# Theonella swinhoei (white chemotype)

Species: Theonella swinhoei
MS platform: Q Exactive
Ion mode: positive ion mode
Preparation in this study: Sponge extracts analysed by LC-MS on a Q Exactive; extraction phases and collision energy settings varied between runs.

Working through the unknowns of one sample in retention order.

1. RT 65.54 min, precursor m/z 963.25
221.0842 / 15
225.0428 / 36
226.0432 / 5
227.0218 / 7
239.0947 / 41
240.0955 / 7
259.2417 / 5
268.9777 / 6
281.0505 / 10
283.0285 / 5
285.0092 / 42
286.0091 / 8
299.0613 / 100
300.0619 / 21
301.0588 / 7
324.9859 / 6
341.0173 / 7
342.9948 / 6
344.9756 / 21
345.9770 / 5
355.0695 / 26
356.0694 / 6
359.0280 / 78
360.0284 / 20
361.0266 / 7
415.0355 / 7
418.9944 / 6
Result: Reads as siloxane background ion. Confidence 0.95.

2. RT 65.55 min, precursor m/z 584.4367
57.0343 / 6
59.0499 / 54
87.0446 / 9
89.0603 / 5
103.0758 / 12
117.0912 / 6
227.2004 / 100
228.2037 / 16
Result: By mass alone: 117.0912 C6H13O2+, 103.0758 C5H11O2+, 87.0446 C4H7O2+, 59.0499 C3H7O+, 57.0343 C3H5O+.

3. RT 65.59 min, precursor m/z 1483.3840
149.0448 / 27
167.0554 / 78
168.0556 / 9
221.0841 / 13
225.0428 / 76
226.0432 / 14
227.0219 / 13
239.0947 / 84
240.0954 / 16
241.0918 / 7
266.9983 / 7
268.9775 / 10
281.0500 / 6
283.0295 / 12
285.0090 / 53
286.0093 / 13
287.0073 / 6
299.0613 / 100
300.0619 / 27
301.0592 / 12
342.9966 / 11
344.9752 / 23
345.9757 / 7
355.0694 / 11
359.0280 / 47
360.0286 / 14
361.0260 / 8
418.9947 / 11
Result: Reads as siloxane background ion. Confidence 0.95.

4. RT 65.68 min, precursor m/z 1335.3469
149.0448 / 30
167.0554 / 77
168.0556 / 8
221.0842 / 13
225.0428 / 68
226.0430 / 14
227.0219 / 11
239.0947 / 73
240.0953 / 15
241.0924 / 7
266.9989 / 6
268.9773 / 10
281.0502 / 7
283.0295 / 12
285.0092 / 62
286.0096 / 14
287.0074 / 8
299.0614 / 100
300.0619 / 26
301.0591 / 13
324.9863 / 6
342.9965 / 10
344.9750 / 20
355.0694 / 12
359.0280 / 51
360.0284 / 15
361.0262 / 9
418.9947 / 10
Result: Reads as siloxane background ion. Confidence 0.95.

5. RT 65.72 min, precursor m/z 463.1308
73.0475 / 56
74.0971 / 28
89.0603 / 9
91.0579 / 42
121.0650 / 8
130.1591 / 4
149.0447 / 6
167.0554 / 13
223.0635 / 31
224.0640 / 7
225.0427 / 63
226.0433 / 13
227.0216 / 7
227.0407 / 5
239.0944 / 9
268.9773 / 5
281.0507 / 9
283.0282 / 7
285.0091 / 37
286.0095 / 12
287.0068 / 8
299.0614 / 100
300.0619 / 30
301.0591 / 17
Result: By mass alone: 121.0650 C8H9O+, 89.0603 C4H9O2+, 74.0971 C4H12N+.

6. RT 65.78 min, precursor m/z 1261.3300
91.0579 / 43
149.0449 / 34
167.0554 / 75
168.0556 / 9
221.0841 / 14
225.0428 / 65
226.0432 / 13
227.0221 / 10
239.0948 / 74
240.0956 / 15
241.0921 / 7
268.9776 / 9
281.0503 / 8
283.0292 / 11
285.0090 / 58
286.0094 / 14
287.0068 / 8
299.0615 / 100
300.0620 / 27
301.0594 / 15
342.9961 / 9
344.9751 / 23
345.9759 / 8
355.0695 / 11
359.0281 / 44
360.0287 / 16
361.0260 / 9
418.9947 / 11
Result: Reads as siloxane background ion. Confidence 0.95.

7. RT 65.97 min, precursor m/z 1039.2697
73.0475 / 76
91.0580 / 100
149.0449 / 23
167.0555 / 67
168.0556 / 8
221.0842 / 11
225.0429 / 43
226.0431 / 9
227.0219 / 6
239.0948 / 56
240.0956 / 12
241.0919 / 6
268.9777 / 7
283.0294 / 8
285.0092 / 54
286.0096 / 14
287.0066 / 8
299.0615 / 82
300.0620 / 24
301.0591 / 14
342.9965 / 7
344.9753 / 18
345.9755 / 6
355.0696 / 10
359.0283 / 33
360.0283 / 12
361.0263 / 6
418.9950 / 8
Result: Reads as siloxane background ion. Confidence 0.95.

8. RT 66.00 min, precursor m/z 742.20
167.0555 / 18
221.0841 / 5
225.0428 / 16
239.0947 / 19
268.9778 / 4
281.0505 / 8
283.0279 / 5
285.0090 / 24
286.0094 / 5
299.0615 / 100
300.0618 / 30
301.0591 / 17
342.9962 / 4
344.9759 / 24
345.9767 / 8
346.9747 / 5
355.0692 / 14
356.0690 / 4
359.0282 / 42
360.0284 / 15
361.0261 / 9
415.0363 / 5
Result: Reads as siloxane background ion. Confidence 0.95.

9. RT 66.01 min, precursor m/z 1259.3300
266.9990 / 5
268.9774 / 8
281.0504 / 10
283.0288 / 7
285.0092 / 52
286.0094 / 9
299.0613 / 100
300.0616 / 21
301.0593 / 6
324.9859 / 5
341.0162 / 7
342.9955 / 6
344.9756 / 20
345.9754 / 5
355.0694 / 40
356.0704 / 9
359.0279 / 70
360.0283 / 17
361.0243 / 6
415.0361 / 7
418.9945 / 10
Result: Reads as siloxane background ion. Confidence 0.95.

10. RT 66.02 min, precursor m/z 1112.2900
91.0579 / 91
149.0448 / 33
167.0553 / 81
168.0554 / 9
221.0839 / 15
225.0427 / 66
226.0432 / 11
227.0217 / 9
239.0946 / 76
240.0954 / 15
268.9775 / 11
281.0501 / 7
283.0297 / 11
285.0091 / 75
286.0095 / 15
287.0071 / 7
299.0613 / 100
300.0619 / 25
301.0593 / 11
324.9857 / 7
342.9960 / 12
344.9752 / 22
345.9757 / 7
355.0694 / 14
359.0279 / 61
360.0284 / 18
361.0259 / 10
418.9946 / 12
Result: Reads as siloxane background ion. Confidence 0.95.

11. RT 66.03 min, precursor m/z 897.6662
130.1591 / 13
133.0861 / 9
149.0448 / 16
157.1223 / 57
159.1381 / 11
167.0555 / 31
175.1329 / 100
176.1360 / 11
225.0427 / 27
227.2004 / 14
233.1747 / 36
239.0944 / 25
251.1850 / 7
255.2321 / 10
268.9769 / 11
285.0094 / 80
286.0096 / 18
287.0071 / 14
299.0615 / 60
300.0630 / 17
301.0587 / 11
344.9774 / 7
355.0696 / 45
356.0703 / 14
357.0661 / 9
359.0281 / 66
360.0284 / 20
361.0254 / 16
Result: Reads as siloxane background ion. Confidence 0.95.

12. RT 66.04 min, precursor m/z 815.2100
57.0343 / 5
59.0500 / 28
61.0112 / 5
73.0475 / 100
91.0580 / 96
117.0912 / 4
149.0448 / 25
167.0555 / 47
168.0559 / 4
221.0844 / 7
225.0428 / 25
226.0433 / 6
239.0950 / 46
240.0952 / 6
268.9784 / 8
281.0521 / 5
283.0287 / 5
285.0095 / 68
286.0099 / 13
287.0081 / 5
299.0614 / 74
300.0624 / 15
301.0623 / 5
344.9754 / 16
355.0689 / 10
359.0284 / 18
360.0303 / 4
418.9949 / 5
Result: Reads as siloxane background ion. Confidence 0.95.

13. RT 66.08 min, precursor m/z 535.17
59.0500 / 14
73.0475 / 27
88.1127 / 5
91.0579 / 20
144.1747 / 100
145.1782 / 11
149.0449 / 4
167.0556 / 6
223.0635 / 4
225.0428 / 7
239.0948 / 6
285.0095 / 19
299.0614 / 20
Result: By mass alone: 88.1127 C5H14N+, 59.0500 C3H7O+.

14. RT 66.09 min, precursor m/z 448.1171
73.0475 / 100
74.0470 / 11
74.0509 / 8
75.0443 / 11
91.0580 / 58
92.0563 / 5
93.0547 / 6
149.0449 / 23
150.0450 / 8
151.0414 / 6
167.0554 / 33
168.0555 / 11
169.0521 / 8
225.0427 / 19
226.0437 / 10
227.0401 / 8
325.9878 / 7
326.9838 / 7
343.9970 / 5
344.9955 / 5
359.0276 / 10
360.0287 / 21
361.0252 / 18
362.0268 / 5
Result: By mass alone: 169.0521 C9H5N4+, 93.0547 C3H9O3+, 75.0443 C3H7O2+.

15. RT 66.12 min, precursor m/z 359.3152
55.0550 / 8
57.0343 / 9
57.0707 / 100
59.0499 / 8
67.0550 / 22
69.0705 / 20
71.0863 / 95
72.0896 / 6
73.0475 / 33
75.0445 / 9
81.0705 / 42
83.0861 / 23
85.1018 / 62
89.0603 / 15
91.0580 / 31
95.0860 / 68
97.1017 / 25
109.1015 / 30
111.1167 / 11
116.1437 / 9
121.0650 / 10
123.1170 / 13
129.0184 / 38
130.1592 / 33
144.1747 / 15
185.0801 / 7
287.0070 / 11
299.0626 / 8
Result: By mass alone: 130.1592 C8H20N+, 123.1170 C9H15+, 121.0650 C8H9O+, 116.1437 C7H18N+, 109.1015 C8H13+, 97.1017 C7H13+, 95.0860 C7H11+, 89.0603 C4H9O2+, 85.1018 C6H13+, 83.0861 C6H11+, 81.0705 C6H9+, 75.0445 C3H7O2+, 71.0863 C5H11+, 69.0705 C5H9+, 67.0550 C5H7+, 59.0499 C3H7O+, 57.0707 C4H9+, 57.0343 C3H5O+, 55.0550 C4H7+.

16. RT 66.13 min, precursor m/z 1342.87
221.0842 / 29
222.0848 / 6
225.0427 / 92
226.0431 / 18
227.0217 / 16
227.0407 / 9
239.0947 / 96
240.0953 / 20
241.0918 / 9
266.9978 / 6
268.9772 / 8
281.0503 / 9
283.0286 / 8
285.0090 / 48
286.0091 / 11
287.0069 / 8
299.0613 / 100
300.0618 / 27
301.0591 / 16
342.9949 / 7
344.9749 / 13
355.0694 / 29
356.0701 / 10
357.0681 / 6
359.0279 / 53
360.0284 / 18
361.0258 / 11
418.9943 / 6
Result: Reads as siloxane background ion. Confidence 0.95.

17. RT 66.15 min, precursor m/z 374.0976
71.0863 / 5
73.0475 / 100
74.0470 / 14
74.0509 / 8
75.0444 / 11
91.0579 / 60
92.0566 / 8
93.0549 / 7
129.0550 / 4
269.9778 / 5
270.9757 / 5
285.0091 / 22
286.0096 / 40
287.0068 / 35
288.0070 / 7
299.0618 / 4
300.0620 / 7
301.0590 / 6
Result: Reads as metal adduct ion. Confidence 0.53.

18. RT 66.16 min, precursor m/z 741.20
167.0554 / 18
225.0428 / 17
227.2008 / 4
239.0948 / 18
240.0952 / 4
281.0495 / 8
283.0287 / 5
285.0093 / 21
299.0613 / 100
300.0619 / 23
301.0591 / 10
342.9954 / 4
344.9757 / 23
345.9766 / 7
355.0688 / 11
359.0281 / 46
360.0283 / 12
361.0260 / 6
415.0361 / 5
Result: Reads as siloxane background ion. Confidence 0.95.

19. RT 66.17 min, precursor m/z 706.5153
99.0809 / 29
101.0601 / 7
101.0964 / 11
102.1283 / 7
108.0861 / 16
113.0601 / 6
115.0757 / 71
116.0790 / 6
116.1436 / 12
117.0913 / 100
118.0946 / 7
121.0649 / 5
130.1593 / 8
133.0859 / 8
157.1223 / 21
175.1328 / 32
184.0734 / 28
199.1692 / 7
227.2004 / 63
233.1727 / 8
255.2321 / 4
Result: By mass alone: 130.1593 C8H20N+, 117.0913 C6H13O2+, 116.1436 C7H18N+, 115.0757 C6H11O2+, 113.0601 C6H9O2+, 102.1283 C6H16N+, 101.0964 C6H13O+, 101.0601 C5H9O2+, 99.0809 C6H11O+.
